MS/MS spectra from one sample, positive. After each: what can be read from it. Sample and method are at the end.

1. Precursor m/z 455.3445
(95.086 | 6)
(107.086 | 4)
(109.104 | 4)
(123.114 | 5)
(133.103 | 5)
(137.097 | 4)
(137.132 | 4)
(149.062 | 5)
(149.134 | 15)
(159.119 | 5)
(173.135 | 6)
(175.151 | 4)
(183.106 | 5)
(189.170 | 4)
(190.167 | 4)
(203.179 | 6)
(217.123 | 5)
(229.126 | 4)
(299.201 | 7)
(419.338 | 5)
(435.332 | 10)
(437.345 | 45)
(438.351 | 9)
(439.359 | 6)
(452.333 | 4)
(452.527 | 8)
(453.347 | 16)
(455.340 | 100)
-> Low-mass fragments fit 149.134 C11H17+. No confident formula. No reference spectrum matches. Elutes at 8.5 min.

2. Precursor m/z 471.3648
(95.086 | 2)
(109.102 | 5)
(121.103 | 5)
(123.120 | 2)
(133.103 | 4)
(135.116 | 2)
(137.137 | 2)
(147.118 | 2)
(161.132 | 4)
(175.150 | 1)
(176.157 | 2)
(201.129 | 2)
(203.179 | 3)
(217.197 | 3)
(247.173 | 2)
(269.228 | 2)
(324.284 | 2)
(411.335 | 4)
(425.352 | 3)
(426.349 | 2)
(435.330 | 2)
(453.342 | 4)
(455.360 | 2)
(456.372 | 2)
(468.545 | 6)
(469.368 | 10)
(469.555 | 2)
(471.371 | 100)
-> Low-mass fragments fit 121.103 C9H13+, 109.102 C8H13+. No confident formula. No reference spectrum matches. Elutes at 8.5 min.

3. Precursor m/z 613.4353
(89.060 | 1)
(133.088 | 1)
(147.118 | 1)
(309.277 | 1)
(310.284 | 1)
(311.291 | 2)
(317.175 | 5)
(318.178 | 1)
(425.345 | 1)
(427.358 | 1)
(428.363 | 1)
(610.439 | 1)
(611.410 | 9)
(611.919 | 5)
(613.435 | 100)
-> Tentative composition C32H62NaO9+. This ion alone may not settle the call. Elutes at 8.5 min.

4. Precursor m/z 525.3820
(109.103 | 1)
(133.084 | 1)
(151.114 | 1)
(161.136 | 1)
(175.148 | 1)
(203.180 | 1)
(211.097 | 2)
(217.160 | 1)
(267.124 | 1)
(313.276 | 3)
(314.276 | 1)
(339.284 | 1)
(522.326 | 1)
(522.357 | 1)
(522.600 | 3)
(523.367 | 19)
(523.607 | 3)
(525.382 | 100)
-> Likely formula C28H54O7 ([M+Na]+, ion C28H54NaO7+). Elutes at 8.6 min.

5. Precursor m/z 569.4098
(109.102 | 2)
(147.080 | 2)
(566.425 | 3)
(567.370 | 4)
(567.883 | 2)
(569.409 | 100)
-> Tentative composition C30H58NaO8+. This ion alone may not settle the call. Elutes at 8.6 min.

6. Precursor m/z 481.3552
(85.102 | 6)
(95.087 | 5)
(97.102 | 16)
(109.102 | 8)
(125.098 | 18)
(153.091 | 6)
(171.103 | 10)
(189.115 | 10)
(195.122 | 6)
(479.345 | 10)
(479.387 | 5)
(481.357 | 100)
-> Low-mass fragments fit 125.098 C8H13O+, 109.102 C8H13+, 97.102 C7H13+, 95.087 C7H11+, 85.102 C6H13+. No confident formula. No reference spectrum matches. Elutes at 8.6 min.

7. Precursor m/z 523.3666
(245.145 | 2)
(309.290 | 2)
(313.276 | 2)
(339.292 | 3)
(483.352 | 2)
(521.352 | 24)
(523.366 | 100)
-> Tentative composition C28H52NaO7+. A better scan would help confirm this. Elutes at 8.6 min.

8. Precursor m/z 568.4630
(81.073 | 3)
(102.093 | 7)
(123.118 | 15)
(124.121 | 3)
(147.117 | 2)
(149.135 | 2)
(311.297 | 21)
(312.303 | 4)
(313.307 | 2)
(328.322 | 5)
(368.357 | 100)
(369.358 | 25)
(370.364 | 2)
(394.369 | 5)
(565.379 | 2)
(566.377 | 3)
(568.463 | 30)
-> Likely formula C33H61NO6 ([M+H]+, ion C33H62NO6+). Elutes at 8.7 min.
Possible structures for C33H61NO6 [M+H]+ (probability): CCCCCCCCCCCCCCCCCC(=O)OCCN1C(C)(C)CC(OC(=O)CCC(=O)O)CC1(C)C (in silico), p=0.22 | none of these, p=0.78
Peaks: 102.093 C5H12NO+ | 123.118 C9H15+ | 311.297 C20H39O2+ | 328.322 C20H42NO2+ | 368.357 C23H46NO2+ | 394.369 C25H48NO2+ loss of C8H14O4 | 568.463 precursor

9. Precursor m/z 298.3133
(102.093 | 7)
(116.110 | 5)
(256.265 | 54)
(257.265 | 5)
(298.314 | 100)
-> [M+H]+ of C19H39NO; probably 3-methylbutan-1-amine tetradecanoyl chloride, CCCCCCCCCCCCCC(=O)NCCC(C)C or a near isomer. Likely class: Fatty Acyls. A better scan would help confirm this. Elutes at 8.8 min.
Peaks: 102.093 C5H12NO+ loss of C14H28 | 256.265 C16H34NO+ loss of C3H6 | 298.314 precursor

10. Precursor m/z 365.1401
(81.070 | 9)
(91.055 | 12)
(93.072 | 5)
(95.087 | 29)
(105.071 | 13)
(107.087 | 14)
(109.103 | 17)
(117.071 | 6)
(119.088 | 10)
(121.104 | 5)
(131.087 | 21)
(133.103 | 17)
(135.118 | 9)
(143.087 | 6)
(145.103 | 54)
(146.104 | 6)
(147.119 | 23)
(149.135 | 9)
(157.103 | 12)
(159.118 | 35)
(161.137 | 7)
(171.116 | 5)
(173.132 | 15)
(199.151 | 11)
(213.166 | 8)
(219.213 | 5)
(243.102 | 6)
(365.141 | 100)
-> Tentative composition C22H21O5+. Elutes at 8.8 min.
Peaks: 81.070 C6H9+ | 91.055 C7H7+ | 93.072 C7H9+ | 95.087 C7H11+ | 105.071 C8H9+ | 107.087 C8H11+ | 109.103 C8H13+ | 117.071 C9H9+ | 131.087 C10H11+ | 133.103 C10H13+ | 135.118 C10H15+ | 143.087 C11H11+ | 145.103 C11H13+ | 147.119 C11H15+ | 157.103 C12H13+ | 159.118 C12H15+ | 171.116 C13H15+ loss of C9H6O5 | 243.102 C15H15O3+ loss of C7H6O2 | 365.141 precursor

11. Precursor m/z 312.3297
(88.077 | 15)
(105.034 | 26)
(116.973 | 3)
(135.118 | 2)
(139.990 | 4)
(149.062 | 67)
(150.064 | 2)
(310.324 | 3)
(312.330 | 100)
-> Composition C20H42NO+; not identified further. A better scan would help confirm this. Elutes at 8.9 min.

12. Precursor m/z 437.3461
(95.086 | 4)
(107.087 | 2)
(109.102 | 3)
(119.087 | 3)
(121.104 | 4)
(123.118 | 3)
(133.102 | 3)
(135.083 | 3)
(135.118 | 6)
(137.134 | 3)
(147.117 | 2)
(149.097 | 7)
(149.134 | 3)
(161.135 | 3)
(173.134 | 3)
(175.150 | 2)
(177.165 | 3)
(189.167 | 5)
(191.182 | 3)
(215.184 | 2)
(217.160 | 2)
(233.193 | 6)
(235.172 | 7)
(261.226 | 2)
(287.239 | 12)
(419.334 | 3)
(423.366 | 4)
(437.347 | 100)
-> Tentative composition C30H45O2+. Elutes at 8.9 min.
Peaks: 95.086 C7H11+ | 107.087 C8H11+ | 109.102 C8H13+ | 119.087 C9H11+ | 123.118 C9H15+ | 133.102 C10H13+ | 135.118 C10H15+ | 137.134 C10H17+ | 147.117 C11H15+ | 149.097 C10H13O+ | 149.134 C11H17+ | 161.135 C12H17+ | 173.134 C13H17+ | 175.150 C13H19+ | 177.165 C13H21+ | 191.182 C14H23+ | 217.160 C15H21O+ | 233.193 C16H25O+ | 235.172 C15H23O2+ | 287.239 C20H31O+ loss of C10H14O | 419.334 C30H43O+ loss of H2O | 437.347 precursor

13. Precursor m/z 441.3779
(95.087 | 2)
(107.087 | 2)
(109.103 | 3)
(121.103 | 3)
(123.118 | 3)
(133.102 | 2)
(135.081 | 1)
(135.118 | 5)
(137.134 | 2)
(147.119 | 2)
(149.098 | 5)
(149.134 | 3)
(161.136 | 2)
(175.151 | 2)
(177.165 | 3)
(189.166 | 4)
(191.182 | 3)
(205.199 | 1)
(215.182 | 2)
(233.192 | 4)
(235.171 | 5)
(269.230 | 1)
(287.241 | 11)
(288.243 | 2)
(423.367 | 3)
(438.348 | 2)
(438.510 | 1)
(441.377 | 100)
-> [M+H]+ of C30H48O2, probably 11-oxo-alpha-amyrin, CC1CCC2(C)CCC3(C)C(=CC(=O)C4C5(C)CCC(O)C(C)(C)C5CCC43C)C2C1C. Likely class: Prenol lipids. Elutes at 9.0 min.
Possible structures for C30H48O2 [M+H]+ (probability): 11-oxo-alpha-amyrin, CC1CCC2(C)CCC3(C)C(=CC(=O)C4C5(C)CCC(O)C(C)(C)C5CCC43C)C2C1C, p=0.73 | 11-oxo-beta-amyrin, CC1(C)CCC2(C)CCC3(C)C(=CC(=O)C4C5(C)CCC(O)C(C)(C)C5CCC43C)C2C1, p=0.16 | none of these, p=0.11
Peaks: 95.087 C7H11+ | 107.087 C8H11+ | 109.103 C8H13+ | 121.103 C9H13+ | 123.118 C9H15+ | 133.102 C10H13+ | 135.081 C9H11O+ | 135.118 C10H15+ | 137.134 C10H17+ | 147.119 C11H15+ | 149.098 C10H13O+ | 149.134 C11H17+ | 175.151 C13H19+ | 177.165 C13H21+ | 189.166 C14H21+ | 191.182 C14H23+ | 215.182 C16H23+ | 233.192 C16H25O+ | 235.171 C15H23O2+ | 269.230 C20H29+ loss of C10H20O2 | 287.241 C20H31O+ loss of C10H18O | 423.367 C30H47O+ loss of H2O | 441.377 precursor

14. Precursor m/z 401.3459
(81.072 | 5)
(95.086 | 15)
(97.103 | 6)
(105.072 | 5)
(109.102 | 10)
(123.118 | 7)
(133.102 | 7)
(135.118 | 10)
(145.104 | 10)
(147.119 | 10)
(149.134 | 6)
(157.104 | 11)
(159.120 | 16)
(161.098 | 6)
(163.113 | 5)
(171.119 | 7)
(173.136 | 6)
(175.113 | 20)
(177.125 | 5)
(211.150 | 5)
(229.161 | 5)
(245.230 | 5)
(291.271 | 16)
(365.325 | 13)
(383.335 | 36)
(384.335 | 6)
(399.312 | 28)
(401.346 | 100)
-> [M+H]+ of C27H44O2; probably 7-Oxocholesterol, CC(C)CCCC(C)C1CCC2C3C(=O)C=C4CC(O)CCC4(C)C3CCC12C or a near isomer. A better scan would help confirm this. Elutes at 9.0 min.
Possible structures for C27H44O2 [M+H]+ (probability): 7-Oxocholesterol, CC(C)CCCC(C)C1CCC2C3C(=O)C=C4CC(O)CCC4(C)C3CCC12C, p=0.37 | 5alpha-Cholestane-3,6-dione, CC(C)CCCC(C)C1CCC2C3CC(=O)C4CC(=O)CCC4(C)C3CCC12C, p=0.13 | cholesta-5,7-dien-3beta,25-diol, CC(CCCC(C)(C)O)C1CCC2C3=CC=C4CC(O)CCC4(C)C3CCC21C, p=0.06 | CC(C)CCCC(C)C1CCC2C3C(C=O)=C4CC(O)CCC4(C)C3CCC12C, p=0.06 | cholesta-5,7-dien-3beta,24S-diol, CC(C)C(O)CCC(C)C1CCC2C3=CC=C4CC(O)CCC4(C)C3CCC21C, p=0.04 | none of these, p=0.34
Peaks: 81.072 C6H9+ | 95.086 C7H11+ | 97.103 C7H13+ | 105.072 C8H9+ | 109.102 C8H13+ | 123.118 C9H15+ | 133.102 C10H13+ | 135.118 C10H15+ | 147.119 C11H15+ | 149.134 C11H17+ | 161.098 C11H13O+ | 163.113 C11H15O+ | 171.119 C13H15+ | 175.113 C12H15O+ | 211.150 C16H19+ loss of C11H26O2 | 229.161 C16H21O+ loss of C11H24O | 245.230 C18H29+ loss of C9H16O2 | 291.271 C20H35O+ loss of C7H10O | 365.325 C27H41+ loss of 2 H2O | 383.335 C27H43O+ loss of H2O | 401.346 precursor

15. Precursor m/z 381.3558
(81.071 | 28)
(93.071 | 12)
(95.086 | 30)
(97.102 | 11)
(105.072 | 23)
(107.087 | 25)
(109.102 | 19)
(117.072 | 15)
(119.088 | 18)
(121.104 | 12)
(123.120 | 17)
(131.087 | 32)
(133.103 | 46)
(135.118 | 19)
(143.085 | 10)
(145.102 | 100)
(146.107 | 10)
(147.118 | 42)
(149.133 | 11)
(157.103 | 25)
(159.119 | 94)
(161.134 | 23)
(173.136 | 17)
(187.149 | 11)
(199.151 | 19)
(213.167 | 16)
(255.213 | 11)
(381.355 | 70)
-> Likely formula C28H48O2 ([M+H-2H2O]+, ion C28H45+). Elutes at 9.0 min.
Peaks: 81.071 C6H9+ | 93.071 C7H9+ | 95.086 C7H11+ | 97.102 C7H13+ | 105.072 C8H9+ | 107.087 C8H11+ | 109.102 C8H13+ | 117.072 C9H9+ | 119.088 C9H11+ | 131.087 C10H11+ | 133.103 C10H13+ | 135.118 C10H15+ | 143.085 C11H11+ | 145.102 C11H13+ | 147.118 C11H15+ | 149.133 C11H17+ | 157.103 C12H13+ | 159.119 C12H15+ | 161.134 C12H17+ | 187.149 C14H19+ loss of C14H26 | 199.151 C15H19+ loss of C13H26 | 213.167 C16H21+ loss of C12H24 | 255.213 C19H27+ loss of C9H18 | 381.355 precursor

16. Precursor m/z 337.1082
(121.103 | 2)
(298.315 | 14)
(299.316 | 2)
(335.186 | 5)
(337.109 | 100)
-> Tentative composition C18H18NaO5+. A better scan would help confirm this. Elutes at 9.0 min.

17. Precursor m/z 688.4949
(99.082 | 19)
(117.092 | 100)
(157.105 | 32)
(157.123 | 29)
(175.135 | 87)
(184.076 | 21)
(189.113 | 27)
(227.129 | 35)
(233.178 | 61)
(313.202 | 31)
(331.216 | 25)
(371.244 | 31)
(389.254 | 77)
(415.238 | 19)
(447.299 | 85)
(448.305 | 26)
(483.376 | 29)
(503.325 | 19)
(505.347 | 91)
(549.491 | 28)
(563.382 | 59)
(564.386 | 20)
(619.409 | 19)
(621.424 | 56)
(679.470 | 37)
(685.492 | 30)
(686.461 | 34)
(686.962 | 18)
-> Tentative composition C37H70NO10+. This ion alone may not settle the call. Elutes at 9.0 min.
Peaks: 99.082 C6H11O+ | 117.092 C6H13O2+ | 157.123 C9H17O2+ | 175.135 C9H19O3+ | 184.076 C12H10NO+ | 189.113 C9H17O4+ | 227.129 C12H19O4+ | 313.202 C17H29O5+ | 371.244 C20H35O6+ | 389.254 C20H37O7+ | 415.238 C21H35O8+ | 447.299 C23H43O8+ | 503.325 C26H47O9+ loss of C11H23NO | 549.491 C35H65O4+ loss of C2H5NO6 | 563.382 C29H55O10+ loss of C8H15N

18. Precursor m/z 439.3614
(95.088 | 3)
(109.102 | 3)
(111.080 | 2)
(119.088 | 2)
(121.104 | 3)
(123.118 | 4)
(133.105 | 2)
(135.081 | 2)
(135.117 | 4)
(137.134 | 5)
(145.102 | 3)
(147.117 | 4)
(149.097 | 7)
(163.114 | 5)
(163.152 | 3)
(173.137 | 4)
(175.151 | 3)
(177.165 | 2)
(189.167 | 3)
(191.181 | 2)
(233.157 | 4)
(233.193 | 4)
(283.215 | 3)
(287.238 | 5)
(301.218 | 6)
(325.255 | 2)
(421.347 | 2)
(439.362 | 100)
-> Composition C30H47O2+; not identified further. A better scan would help confirm this. Elutes at 9.1 min.
Peaks: 95.088 C7H11+ | 109.102 C8H13+ | 111.080 C7H11O+ | 119.088 C9H11+ | 123.118 C9H15+ | 135.081 C9H11O+ | 135.117 C10H15+ | 137.134 C10H17+ | 145.102 C11H13+ | 147.117 C11H15+ | 149.097 C10H13O+ | 163.114 C11H15O+ | 177.165 C13H21+ | 191.181 C14H23+ | 233.157 C15H21O2+ | 233.193 C16H25O+ | 287.238 C20H31O+ loss of C10H16O | 301.218 C20H29O2+ loss of C10H18 | 325.255 C23H33O+ loss of C7H14O | 421.347 C30H45O+ loss of H2O | 439.362 precursor

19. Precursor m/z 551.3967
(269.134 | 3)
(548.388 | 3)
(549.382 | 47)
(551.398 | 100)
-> Tentative composition C30H56NaO7+. A better scan would help confirm this. Elutes at 9.2 min.

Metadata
Source: Homo sapiens
Acquired on: maXis
Preparation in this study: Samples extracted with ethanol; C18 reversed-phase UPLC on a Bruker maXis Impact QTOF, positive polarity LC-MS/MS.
Clinical group: healthy late preterm infant
Material: oral cavity swab
Method: C18 RP-UPLC maXis Impact positive mode
Tags: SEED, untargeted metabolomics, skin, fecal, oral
